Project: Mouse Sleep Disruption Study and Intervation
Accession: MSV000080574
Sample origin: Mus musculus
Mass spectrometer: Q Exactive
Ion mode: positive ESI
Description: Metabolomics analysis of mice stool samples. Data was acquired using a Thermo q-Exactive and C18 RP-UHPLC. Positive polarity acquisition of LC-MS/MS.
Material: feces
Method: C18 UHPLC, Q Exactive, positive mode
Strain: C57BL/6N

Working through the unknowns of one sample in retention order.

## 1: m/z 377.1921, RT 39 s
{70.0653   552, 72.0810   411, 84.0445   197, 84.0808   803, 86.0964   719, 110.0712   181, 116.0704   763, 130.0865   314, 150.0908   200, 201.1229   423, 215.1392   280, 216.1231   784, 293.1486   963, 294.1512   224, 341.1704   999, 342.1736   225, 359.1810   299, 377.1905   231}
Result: Likely formula C16H28N2O8 ([M+H]+, ion C16H29N2O8+). Likely class: Carboxylic acids and derivatives.
Candidates for C16H28N2O8 [M+H]+, with the chance of each: CC(C)C(NCC(=O)C(O)C(O)C(O)CO)C(=O)N1CCCC1C(=O)O (in silico), p=0.09; CC(C)C(NCC1(O)OC(CO)C(O)C1O)C(=O)N1CCCC1C(=O)O (in silico), p=0.05; something else, p=0.86
Annotated peaks: m/z 377.1905 C16H29N2O8+ precursor; m/z 359.1810 C16H27N2O7+; m/z 341.1704 C16H25N2O6+; m/z 293.1486 C15H21N2O4+; m/z 216.1231 C10H18NO4+; m/z 215.1392 C10H19N2O3+; m/z 201.1229 C9H17N2O3+; m/z 150.0908 C9H12NO+; m/z 130.0865 C6H12NO2+; m/z 116.0704 C5H10NO2+; m/z 86.0964 C5H12N+; m/z 84.0808 C5H10N+; m/z 84.0445 C4H6NO+; m/z 72.0810 C4H10N+; m/z 70.0653 C4H8N+

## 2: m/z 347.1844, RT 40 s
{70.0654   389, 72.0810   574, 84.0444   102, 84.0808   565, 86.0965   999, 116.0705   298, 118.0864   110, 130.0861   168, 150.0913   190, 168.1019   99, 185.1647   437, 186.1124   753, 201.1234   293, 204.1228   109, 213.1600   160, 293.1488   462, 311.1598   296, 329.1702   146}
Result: Low-mass fragments fit 118.0864 C5H12NO2+, 116.0705 C5H10NO2+, 86.0965 C5H12N+, 84.0808 C5H10N+, 84.0444 C4H6NO+, 72.0810 C4H10N+, 70.0654 C4H8N+. Possible markers: 86.0965 (leucine or isoleucine immonium), 84.0808 (lysine or pipecolate immonium), 70.0654 (proline immonium). No confident formula. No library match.

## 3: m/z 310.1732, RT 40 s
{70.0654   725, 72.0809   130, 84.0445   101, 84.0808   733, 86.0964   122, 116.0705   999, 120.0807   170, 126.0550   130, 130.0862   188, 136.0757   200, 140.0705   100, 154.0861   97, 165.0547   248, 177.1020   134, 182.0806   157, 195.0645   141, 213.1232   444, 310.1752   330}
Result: Tentatively Pro-Pro-Pro, O=C(O)C1CCCN1C(=O)C1CCCN1C(=O)C1CCCN1 or a related isomer (C15H23N3O4, [M+H]+). Likely class: Polypeptides.
Candidates for C15H23N3O4 [M+H]+, with the chance of each: Pro-Pro-Pro, O=C(O)C1CCCN1C(=O)C1CCCN1C(=O)C1CCCN1, p=0.58; something else, p=0.42
Annotated peaks: m/z 310.1752 C15H24N3O4+ precursor; m/z 213.1232 C10H17N2O3+; m/z 195.0645 C10H11O4+; m/z 182.0806 C9H12NO3+; m/z 177.1020 C10H13N2O+; m/z 165.0547 C9H9O3+; m/z 154.0861 C8H12NO2+; m/z 140.0705 C7H10NO2+; m/z 136.0757 C8H10NO+; m/z 130.0862 C6H12NO2+; m/z 126.0550 C6H8NO2+; m/z 120.0807 C8H10N+; m/z 116.0705 C5H10NO2+; m/z 86.0964 C5H12N+; m/z 84.0808 C5H10N+; m/z 84.0445 C4H6NO+; m/z 72.0809 C4H10N+; m/z 70.0654 C4H8N+

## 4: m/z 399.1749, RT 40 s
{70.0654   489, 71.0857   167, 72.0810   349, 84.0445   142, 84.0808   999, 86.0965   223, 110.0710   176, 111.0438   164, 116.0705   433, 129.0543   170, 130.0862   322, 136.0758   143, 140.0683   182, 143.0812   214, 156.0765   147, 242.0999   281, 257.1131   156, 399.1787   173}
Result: Low-mass fragments fit 143.0812 C6H11N2O2+, 116.0705 C5H10NO2+, 86.0965 C5H12N+, 84.0808 C5H10N+, 84.0445 C4H6NO+, 72.0810 C4H10N+, 71.0857 C5H11+, 70.0654 C4H8N+. Possible markers: 86.0965 (leucine or isoleucine immonium), 84.0808 (lysine or pipecolate immonium), 70.0654 (proline immonium). No confident formula. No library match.

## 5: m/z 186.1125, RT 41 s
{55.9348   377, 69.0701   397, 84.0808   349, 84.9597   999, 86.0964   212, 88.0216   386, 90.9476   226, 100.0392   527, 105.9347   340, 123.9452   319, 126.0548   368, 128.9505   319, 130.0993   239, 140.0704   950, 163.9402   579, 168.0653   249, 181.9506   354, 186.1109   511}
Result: Ion formula probably C9H16NO3+. Possibly formed in the source. Much of the strong signal is not assigned to this ion.

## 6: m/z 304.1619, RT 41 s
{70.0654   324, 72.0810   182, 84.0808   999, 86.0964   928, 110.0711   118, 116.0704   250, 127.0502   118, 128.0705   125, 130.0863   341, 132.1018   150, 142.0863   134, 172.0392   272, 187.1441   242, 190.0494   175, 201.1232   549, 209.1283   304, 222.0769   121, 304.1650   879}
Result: Low-mass fragments fit 116.0704 C5H10NO2+, 86.0964 C5H12N+, 84.0808 C5H10N+, 72.0810 C4H10N+, 70.0654 C4H8N+. Possible markers: 86.0964 (leucine or isoleucine immonium), 84.0808 (lysine or pipecolate immonium), 70.0654 (proline immonium). No confident formula. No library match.

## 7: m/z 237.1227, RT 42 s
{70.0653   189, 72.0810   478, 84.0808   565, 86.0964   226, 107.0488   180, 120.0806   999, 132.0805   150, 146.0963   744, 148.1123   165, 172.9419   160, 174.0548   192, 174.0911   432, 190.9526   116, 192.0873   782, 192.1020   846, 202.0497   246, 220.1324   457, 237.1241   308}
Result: Likely formula C12H16N2O3 ([M+H]+, ion C12H17N2O3+).
Annotated peaks: m/z 237.1241 C12H17N2O3+ precursor; m/z 192.1020 C11H14NO2+; m/z 174.0911 C11H12NO+; m/z 174.0548 C10H8NO2+; m/z 148.1123 C10H14N+; m/z 146.0963 C10H12N+; m/z 132.0805 C9H10N+; m/z 120.0806 C8H10N+; m/z 107.0488 C7H7O+; m/z 86.0964 C5H12N+; m/z 84.0808 C5H10N+; m/z 72.0810 C4H10N+; m/z 70.0653 C4H8N+

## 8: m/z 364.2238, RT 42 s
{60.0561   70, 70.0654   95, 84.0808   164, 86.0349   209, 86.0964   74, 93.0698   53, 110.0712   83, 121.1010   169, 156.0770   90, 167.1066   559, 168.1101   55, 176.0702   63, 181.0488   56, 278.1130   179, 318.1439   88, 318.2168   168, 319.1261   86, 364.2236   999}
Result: Ion formula probably C19H30N3O4+. The call may need more than this one scan.
Annotated peaks: m/z 364.2236 C19H30N3O4+ precursor; m/z 318.2168 C18H28N3O2+; m/z 278.1130 C13H16N3O4+; m/z 181.0488 C9H9O4+; m/z 176.0702 C10H10NO2+; m/z 167.1066 C10H15O2+; m/z 156.0770 C6H10N3O2+; m/z 121.1010 C9H13+; m/z 110.0712 C5H8N3+; m/z 93.0698 C7H9+; m/z 86.0964 C5H12N+; m/z 84.0808 C5H10N+; m/z 70.0654 C4H8N+

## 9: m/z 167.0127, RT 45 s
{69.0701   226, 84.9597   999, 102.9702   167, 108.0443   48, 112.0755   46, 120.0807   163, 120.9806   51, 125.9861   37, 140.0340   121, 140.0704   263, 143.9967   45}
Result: Likely calcium adduct ion: CaC5H7N2O2+.

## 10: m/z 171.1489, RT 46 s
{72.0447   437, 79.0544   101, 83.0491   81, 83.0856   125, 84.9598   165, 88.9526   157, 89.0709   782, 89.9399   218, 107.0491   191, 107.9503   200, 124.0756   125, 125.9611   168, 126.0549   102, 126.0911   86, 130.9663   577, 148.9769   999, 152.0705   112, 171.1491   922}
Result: Ion formula probably C9H19N2O+. Much of the strong signal is not assigned to this ion.

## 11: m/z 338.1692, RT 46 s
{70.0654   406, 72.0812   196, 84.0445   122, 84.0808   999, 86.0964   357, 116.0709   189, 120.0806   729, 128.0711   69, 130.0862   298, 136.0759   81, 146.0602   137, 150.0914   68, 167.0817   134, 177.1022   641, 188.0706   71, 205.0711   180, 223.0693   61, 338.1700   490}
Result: Likely formula C16H23N3O5 ([M+H]+, ion C16H24N3O5+).
Annotated peaks: m/z 338.1700 C16H24N3O5+ precursor; m/z 188.0706 C11H10NO2+; m/z 177.1022 C10H13N2O+; m/z 167.0817 C8H11N2O2+; m/z 150.0914 C9H12NO+; m/z 146.0602 C9H8NO+; m/z 136.0759 C8H10NO+; m/z 130.0862 C6H12NO2+; m/z 128.0711 C6H10NO2+; m/z 120.0806 C8H10N+; m/z 116.0709 C5H10NO2+; m/z 86.0964 C5H12N+; m/z 84.0808 C5H10N+; m/z 84.0445 C4H6NO+; m/z 72.0812 C4H10N+; m/z 70.0654 C4H8N+

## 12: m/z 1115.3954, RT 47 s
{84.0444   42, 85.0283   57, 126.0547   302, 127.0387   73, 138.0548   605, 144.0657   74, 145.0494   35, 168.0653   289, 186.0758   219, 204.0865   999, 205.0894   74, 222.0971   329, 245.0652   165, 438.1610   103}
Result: Low-mass fragments fit 144.0657 C6H10NO3+, 85.0283 C4H5O2+. No confident formula. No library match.

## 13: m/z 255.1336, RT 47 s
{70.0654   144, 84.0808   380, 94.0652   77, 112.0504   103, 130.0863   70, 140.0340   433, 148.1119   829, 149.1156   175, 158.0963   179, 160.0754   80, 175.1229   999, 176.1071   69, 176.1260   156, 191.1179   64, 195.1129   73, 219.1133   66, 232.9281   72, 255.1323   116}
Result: Tentatively pyrraline, NC(CCCCn1c(C=O)ccc1CO)C(=O)O or a related isomer (C12H18N2O4, [M+H]+). Likely class: Carboxylic acids and derivatives.
Candidates for C12H18N2O4 [M+H]+, with the chance of each: pyrraline, NC(CCCCn1c(C=O)ccc1CO)C(=O)O, p=0.19; something else, p=0.81
Annotated peaks: m/z 255.1323 C12H19N2O4+ precursor; m/z 219.1133 C12H15N2O2+; m/z 195.1129 C10H15N2O2+; m/z 191.1179 C11H15N2O+; m/z 176.1071 C11H14NO+; m/z 175.1229 C11H15N2+; m/z 160.0754 C10H10NO+; m/z 158.0963 C11H12N+; m/z 148.1119 C10H14N+; m/z 140.0340 C6H6NO3+; m/z 130.0863 C6H12NO2+; m/z 94.0652 C6H8N+; m/z 84.0808 C5H10N+; m/z 70.0654 C4H8N+

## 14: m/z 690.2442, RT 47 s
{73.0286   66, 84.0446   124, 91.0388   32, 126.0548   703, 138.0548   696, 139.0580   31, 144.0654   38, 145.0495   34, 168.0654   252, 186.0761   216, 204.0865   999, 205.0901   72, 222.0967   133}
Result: Ion formula probably C26H44NO20+. Likely class: Organooxygen compounds.
Annotated peaks: m/z 222.0967 C8H16NO6+; m/z 204.0865 C8H14NO5+; m/z 186.0761 C8H12NO4+; m/z 168.0654 C8H10NO3+; m/z 138.0548 C7H8NO2+; m/z 126.0548 C6H8NO2+; m/z 84.0446 C4H6NO+; m/z 73.0286 C3H5O2+

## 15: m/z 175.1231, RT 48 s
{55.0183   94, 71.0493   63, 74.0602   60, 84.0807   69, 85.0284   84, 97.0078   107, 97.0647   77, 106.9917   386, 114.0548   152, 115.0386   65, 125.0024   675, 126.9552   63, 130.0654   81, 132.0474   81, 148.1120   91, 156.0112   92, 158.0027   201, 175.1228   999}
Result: Ion formula probably C11H15N2+. The call may need more than this one scan. Much of the strong signal is not assigned to this ion.

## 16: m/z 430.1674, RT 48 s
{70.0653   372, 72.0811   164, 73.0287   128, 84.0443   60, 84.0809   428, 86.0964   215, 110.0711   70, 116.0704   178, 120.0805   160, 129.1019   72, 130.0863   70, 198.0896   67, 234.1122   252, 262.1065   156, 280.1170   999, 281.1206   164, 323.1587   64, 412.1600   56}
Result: Ion formula probably C19H28NO10+. A better scan would help confirm this.
Annotated peaks: m/z 412.1600 C19H26NO9+; m/z 280.1170 C14H18NO5+; m/z 262.1065 C14H16NO4+; m/z 234.1122 C13H16NO3+; m/z 130.0863 C6H12NO2+; m/z 120.0805 C8H10N+; m/z 116.0704 C5H10NO2+; m/z 86.0964 C5H12N+; m/z 84.0809 C5H10N+; m/z 84.0443 C4H6NO+; m/z 73.0287 C3H5O2+; m/z 72.0811 C4H10N+; m/z 70.0653 C4H8N+

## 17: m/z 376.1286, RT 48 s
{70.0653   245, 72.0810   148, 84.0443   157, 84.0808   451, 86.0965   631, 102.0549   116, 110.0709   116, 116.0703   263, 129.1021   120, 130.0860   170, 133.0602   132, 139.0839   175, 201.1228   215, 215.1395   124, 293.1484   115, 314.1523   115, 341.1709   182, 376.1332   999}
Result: Low-mass fragments fit 116.0703 C5H10NO2+, 102.0549 C4H8NO2+, 86.0965 C5H12N+, 84.0808 C5H10N+, 84.0443 C4H6NO+, 72.0810 C4H10N+, 70.0653 C4H8N+. Possible markers: 86.0965 (leucine or isoleucine immonium), 84.0808 (lysine or pipecolate immonium), 84.0443 (glutamate or glutamine fragment). No confident formula. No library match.

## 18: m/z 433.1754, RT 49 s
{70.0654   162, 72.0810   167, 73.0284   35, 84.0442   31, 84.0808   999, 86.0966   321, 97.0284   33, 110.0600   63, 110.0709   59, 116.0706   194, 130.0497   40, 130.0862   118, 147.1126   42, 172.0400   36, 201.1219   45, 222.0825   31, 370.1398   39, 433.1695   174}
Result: Low-mass fragments fit 116.0706 C5H10NO2+, 86.0966 C5H12N+, 84.0808 C5H10N+, 72.0810 C4H10N+, 70.0654 C4H8N+. Possible markers: 86.0966 (leucine or isoleucine immonium), 84.0808 (lysine or pipecolate immonium), 70.0654 (proline immonium). No confident formula. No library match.

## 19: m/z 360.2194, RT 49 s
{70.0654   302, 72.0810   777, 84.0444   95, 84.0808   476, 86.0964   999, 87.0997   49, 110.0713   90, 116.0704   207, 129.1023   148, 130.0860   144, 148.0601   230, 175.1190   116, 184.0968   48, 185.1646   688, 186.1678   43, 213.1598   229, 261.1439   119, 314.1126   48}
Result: Low-mass fragments fit 116.0704 C5H10NO2+, 86.0964 C5H12N+, 84.0808 C5H10N+, 84.0444 C4H6NO+, 72.0810 C4H10N+, 70.0654 C4H8N+. Possible markers: 86.0964 (leucine or isoleucine immonium), 84.0808 (lysine or pipecolate immonium), 70.0654 (proline immonium). No confident formula. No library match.

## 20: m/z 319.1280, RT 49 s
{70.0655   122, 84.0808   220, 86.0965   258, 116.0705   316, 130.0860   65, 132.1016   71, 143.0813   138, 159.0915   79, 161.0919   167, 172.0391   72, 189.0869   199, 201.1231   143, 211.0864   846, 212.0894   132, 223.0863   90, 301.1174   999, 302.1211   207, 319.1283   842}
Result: Likely metal adduct ion.

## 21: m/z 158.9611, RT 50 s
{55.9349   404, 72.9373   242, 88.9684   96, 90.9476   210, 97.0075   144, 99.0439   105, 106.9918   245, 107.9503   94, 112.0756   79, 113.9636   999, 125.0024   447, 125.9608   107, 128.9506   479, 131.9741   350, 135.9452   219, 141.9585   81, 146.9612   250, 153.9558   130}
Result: Likely inorganic or metal-containing ion.

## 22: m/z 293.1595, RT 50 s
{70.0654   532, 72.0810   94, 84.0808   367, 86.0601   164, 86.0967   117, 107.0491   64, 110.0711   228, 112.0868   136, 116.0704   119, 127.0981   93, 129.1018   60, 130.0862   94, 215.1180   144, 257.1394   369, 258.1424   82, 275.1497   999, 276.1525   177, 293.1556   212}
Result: Losses from the precursor: H2O to 275.1497, 2 H2O to 257.1394. Candidate ion formulas, none certain: C14H21N4O3+ (score 0.81, explains 91%). Top candidate: [M+H]+ of C14H20N4O3. If C14H21N4O3+: main product ions: 275.1497 C14H19N4O2+, 257.1394 C14H17N4O+, 215.1180 C13H15N2O+, 130.0862 C6H12NO2+, 129.1018 C6H13N2O+, 127.0981 C5H11N4+, 116.0704 C5H10NO2+, 112.0868 C5H10N3+, 110.0711 C5H8N3+, 107.0491 C7H7O+, 86.0967 C5H12N+, 86.0601 C4H8NO+, 84.0808 C5H10N+, 72.0810 C4H10N+, 70.0654 C4H8N+. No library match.

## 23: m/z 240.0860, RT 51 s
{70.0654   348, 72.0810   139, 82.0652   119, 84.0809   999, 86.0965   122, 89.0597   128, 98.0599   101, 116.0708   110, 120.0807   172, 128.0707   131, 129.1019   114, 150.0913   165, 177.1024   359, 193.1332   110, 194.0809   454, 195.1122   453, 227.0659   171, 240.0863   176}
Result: Ion formula probably C11H14NO5+.
Annotated peaks: m/z 240.0863 C11H14NO5+ precursor; m/z 194.0809 C10H12NO3+; m/z 150.0913 C9H12NO+; m/z 128.0707 C6H10NO2+; m/z 120.0807 C8H10N+; m/z 116.0708 C5H10NO2+; m/z 98.0599 C5H8NO+; m/z 89.0597 C4H9O2+; m/z 84.0809 C5H10N+; m/z 82.0652 C5H8N+; m/z 72.0810 C4H10N+; m/z 70.0654 C4H8N+

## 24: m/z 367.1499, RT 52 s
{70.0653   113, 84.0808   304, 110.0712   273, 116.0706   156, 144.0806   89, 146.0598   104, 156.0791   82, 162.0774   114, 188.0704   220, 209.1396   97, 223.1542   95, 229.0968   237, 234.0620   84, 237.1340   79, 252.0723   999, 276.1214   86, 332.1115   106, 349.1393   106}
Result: Tentatively 1-beta-D-Glucopyranosyl-L-tryptophan, NC(Cc1cn(C2OC(CO)C(O)C(O)C2O)c2ccccc12)C(=O)O or a related isomer (C17H22N2O7, [M+H]+).
Candidates for C17H22N2O7 [M+H]+, with the chance of each: 1-beta-D-Glucopyranosyl-L-tryptophan, NC(Cc1cn(C2OC(CO)C(O)C(O)C2O)c2ccccc12)C(=O)O, p=0.16; Tryptophan 2-C-mannoside, NC(Cc1c(C2OC(CO)C(O)C(O)C2O)[nH]c2ccccc12)C(=O)O, p=0.11; something else, p=0.73
Annotated peaks: m/z 349.1393 C17H21N2O6+; m/z 332.1115 C17H18NO6+; m/z 276.1214 C15H18NO4+; m/z 252.0723 C11H12N2O5+•; m/z 234.0620 C8H12NO7+; m/z 229.0968 C13H13N2O2+; m/z 188.0704 C11H10NO2+; m/z 146.0598 C9H8NO+; m/z 144.0806 C10H10N+; m/z 116.0706 C5H10NO2+; m/z 84.0808 C5H10N+; m/z 70.0653 C4H8N+

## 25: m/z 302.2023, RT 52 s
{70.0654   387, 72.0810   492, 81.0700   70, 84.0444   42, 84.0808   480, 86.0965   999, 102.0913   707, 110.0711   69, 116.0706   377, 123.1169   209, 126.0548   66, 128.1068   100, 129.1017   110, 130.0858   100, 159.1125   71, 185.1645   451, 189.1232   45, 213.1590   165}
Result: Low-mass fragments fit 86.0965 C5H12N+, 84.0808 C5H10N+, 81.0700 C6H9+, 72.0810 C4H10N+, 70.0654 C4H8N+. Possible markers: 86.0965 (leucine or isoleucine immonium), 84.0808 (lysine or pipecolate immonium), 70.0654 (proline immonium). No confident formula. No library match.
